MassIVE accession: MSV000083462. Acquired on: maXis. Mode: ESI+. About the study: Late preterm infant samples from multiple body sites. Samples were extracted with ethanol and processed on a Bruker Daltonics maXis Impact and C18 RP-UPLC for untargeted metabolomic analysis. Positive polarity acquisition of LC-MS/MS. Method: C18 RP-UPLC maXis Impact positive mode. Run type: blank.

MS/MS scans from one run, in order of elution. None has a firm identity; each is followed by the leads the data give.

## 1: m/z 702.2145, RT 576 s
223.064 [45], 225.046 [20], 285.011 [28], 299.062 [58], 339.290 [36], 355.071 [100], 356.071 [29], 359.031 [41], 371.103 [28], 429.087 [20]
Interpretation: Reads as siloxane background ion. Confidence 0.95.

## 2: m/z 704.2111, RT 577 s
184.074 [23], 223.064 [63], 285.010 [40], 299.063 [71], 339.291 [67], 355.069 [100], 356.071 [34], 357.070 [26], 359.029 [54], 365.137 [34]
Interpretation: Reads as siloxane background ion. Confidence 0.95.

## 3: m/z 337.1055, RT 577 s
69.069 [9] (C5H9+), 83.087 [8] (C6H11+), 95.084 [7], 97.100 [8] (C7H13+), 100.076 [6], 107.087 [7] (C8H11+), 114.095 [10], 135.117 [13] (C10H15+), 149.134 [9], 337.108 [100] (precursor)
Interpretation: Ion formula probably C18H18NaO5+. Confidence 0.65.

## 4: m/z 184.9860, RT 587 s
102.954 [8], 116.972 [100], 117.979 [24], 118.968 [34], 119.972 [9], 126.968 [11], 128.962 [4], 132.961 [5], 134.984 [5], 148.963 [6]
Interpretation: Reads as inorganic or metal-containing ion. Confidence 0.80.

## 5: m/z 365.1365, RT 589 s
83.087 [20] (C6H11+), 97.101 [18] (C7H13+), 111.080 [14] (C7H11O+), 111.117 [12] (C8H15+), 114.092 [13], 121.101 [18] (C9H13+), 123.117 [11] (C9H15+), 135.118 [20] (C10H15+), 149.132 [13] (C11H17+), 365.137 [100] (precursor)
Interpretation: Ion formula probably C20H22NaO5+. A better scan would help confirm this. Confidence 0.78.

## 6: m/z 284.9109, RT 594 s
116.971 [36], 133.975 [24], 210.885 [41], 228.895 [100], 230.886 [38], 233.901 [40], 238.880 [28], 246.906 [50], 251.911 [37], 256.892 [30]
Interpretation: Reads as inorganic or metal-containing ion. Confidence 0.80.

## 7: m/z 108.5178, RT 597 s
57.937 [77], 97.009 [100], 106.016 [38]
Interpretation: Reads as inorganic or metal-containing ion. A better scan would help confirm this. Confidence 0.76.

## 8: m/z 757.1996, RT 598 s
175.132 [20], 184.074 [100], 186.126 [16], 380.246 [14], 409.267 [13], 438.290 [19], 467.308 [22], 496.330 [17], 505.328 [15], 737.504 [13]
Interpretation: Unknown.
